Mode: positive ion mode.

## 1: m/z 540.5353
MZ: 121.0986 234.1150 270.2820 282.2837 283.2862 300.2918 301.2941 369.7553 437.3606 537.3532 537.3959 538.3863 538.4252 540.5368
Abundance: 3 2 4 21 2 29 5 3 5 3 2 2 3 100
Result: Best ion formula, uncertain: C34H70NO3+. RT 640 s.

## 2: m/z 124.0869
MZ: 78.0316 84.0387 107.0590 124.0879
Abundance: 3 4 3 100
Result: Composition C6H10N3+; not identified further. A better scan would help confirm this. RT 675 s.

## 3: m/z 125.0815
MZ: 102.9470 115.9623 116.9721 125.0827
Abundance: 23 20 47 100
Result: Best ion formula, uncertain: C5H9N4+. A better scan would help confirm this. RT 641 s.

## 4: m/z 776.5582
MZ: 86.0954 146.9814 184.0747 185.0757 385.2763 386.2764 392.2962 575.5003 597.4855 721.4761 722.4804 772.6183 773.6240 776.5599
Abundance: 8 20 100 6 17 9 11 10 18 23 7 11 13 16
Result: Best ion formula, uncertain: C45H79NO7P+. Estimated probability 0.53. RT 687 s.
Peak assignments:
- 86.0954 C5H12N+
- 184.0747 C5H15NO4P+
- 385.2763 C25H37O3+
- 776.5599 precursor

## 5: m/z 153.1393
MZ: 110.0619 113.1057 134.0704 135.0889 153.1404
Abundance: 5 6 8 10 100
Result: Best ion formula, uncertain: C9H17N2+. RT 709 s.

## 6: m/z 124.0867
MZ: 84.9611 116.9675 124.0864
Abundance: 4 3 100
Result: Best ion formula, uncertain: C6H10N3+. A better scan would help confirm this. RT 642 s.

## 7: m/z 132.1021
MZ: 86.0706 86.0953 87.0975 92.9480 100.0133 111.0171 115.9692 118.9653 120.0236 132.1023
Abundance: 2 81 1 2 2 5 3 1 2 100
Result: Composition C6H14NO2+; not identified further. A better scan would help confirm this. RT 658 s.

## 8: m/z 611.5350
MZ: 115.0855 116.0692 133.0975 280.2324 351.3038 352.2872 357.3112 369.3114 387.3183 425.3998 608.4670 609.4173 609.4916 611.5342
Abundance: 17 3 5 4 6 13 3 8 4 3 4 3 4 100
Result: Composition C36H71N2O5+; not identified further. RT 709 s.

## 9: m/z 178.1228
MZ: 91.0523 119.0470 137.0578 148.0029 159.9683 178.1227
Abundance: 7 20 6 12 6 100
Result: Composition C11H16NO+; not identified further. RT 691 s.

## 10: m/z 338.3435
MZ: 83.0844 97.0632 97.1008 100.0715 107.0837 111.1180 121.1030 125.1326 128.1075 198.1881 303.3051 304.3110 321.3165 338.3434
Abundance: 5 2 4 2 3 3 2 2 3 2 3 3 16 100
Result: Tentatively the lipid FA 22:1 amide (C22H43NO, [M+H]+). Estimated probability 0.52. RT 693 s.
Peak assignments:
- 97.1008 C7H13+
- 111.1180 C8H15+
- 125.1326 C9H17+
- 128.1075 C7H14NO+
- 303.3051 C22H39+ (loss of H2O + NH3)
- 321.3165 C22H41O+ (loss of NH3)
- 338.3434 precursor

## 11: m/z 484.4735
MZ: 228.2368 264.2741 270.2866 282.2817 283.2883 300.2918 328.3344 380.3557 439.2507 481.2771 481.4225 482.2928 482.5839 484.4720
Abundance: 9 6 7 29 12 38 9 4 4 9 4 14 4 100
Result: Best ion formula, uncertain: C30H62NO3+. Estimated probability 0.88. RT 682 s.
Peak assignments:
- 282.2817 C18H36NO+
- 300.2918 C18H38NO2+
- 484.4720 precursor

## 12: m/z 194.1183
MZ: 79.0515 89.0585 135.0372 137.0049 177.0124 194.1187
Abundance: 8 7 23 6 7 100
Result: Best ion formula, uncertain: C11H16NO2+. RT 647 s.

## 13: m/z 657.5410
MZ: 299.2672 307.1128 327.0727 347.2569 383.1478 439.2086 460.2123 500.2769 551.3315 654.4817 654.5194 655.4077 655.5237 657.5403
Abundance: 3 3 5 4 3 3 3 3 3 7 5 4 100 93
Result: Best ion formula, uncertain: C40H74NaO5+. A better scan would help confirm this. RT 723 s.

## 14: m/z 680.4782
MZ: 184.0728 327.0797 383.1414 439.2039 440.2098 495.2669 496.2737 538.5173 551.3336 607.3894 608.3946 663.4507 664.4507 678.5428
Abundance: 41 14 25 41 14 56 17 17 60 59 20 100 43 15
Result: Best ion formula, uncertain: C42H67NO4P+. Estimated probability 0.74. RT 703 s.
Peak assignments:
- 184.0728 C5H15NO4P+
- 383.1414 C22H24O4P+
- 439.2039 C26H32O4P+
- 495.2669 C30H40O4P+
- 496.2737 C30H41O4P+•
- 551.3336 C34H48O4P+
- 607.3894 C38H56O4P+ (loss of C4H11N)
- 663.4507 C42H64O4P+ (loss of NH3)
- 664.4507 C41H63NO4P+ (loss of CH4)

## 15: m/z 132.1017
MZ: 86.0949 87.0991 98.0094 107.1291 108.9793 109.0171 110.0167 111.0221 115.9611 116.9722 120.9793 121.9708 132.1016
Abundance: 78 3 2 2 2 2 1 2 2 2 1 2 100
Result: Composition C6H14NO2+; not identified further. A better scan would help confirm this. RT 692 s.

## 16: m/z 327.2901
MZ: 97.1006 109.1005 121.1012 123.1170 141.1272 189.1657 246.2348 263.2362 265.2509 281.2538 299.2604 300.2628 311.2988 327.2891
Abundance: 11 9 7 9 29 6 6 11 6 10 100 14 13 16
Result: Best ion formula, uncertain: C20H39O3+. Estimated probability 0.78. RT 641 s.
Peak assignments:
- 97.1006 C7H13+
- 109.1005 C8H13+
- 121.1012 C9H13+
- 123.1170 C9H15+
- 141.1272 C9H17O+
- 263.2362 C18H31O+ (loss of C2H8O2)
- 299.2604 C18H35O3+ (loss of C2H4)
- 327.2891 precursor

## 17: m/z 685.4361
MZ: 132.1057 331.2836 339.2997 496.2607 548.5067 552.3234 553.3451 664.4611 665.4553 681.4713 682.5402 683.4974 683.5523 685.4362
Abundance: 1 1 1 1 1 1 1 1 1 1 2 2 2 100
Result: Composition C42H63NaO4P+; not identified further. This ion alone may not settle the call. RT 687 s.

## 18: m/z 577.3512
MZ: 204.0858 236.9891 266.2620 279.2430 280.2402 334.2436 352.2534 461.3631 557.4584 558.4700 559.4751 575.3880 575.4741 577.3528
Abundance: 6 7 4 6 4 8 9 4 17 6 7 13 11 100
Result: Composition C34H50NaO6+; not identified further. This ion alone may not settle the call. RT 660 s.

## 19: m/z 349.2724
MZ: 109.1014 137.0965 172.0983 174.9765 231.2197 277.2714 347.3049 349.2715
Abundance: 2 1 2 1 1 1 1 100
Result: Best ion formula, uncertain: C22H37O3+. A better scan would help confirm this. RT 637 s.

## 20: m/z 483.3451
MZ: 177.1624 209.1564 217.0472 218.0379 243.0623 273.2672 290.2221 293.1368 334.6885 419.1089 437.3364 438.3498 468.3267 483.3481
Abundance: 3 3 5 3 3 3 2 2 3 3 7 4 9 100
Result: Best ion formula, uncertain: C31H47O4+. A better scan would help confirm this. RT 729 s.

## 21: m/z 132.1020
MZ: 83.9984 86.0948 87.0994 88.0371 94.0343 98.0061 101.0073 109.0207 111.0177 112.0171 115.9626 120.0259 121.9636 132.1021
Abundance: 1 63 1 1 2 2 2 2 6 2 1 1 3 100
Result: Composition C6H14NO2+; not identified further. A better scan would help confirm this. RT 723 s.

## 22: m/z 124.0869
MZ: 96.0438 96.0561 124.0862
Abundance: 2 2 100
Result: Ion C6H10N3+, likely [M+H]+ of C6H9N3; structure open. A better scan would help confirm this. Estimated probability 0.70. RT 709 s.
Chance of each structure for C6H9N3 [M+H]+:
- 2-amino-4,6-dimethylpyrimidine, Cc1cc(C)nc(N)n1: 16%
- other: 84%
Peak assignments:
- 96.0561 C4H6N3+ (loss of C2H4)
- 124.0862 precursor

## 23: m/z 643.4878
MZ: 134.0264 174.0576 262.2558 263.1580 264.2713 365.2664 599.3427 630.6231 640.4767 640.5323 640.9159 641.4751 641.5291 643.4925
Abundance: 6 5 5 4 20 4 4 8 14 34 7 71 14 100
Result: Best ion formula, uncertain: C38H68NaO6+. A better scan would help confirm this. RT 688 s.

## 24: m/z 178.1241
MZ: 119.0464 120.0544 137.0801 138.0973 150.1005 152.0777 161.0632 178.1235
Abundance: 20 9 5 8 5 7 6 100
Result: Composition C11H16NO+; not identified further. A better scan would help confirm this. RT 645 s.

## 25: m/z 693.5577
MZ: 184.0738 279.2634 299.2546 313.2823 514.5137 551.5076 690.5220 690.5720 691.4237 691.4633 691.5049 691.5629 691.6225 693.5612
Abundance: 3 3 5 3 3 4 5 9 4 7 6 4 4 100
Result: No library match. No confident formula. RT 667 s.

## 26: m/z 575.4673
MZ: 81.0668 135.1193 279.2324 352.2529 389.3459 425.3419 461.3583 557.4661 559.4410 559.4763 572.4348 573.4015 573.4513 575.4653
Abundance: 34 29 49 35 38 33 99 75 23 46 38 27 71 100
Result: Best ion formula, uncertain: C36H63O5+. A better scan would help confirm this. RT 679 s.

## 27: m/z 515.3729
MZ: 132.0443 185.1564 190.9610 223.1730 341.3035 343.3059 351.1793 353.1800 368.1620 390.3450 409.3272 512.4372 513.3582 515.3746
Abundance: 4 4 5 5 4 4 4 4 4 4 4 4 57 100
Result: Best ion formula, uncertain: C30H52NaO5+. A better scan would help confirm this. RT 657 s.

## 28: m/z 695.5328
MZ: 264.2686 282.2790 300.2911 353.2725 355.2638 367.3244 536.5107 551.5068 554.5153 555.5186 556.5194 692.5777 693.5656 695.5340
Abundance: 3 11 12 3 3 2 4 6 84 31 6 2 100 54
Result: Likely inorganic or metal-containing ion. Estimated probability 0.80. RT 677 s.

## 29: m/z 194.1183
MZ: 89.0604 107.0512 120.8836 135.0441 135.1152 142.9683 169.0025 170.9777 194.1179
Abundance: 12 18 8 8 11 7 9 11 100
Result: Best ion formula, uncertain: C11H16NO2+. RT 689 s.

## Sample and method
Species: Mus musculus
Mass spectrometer: maXis
Preparation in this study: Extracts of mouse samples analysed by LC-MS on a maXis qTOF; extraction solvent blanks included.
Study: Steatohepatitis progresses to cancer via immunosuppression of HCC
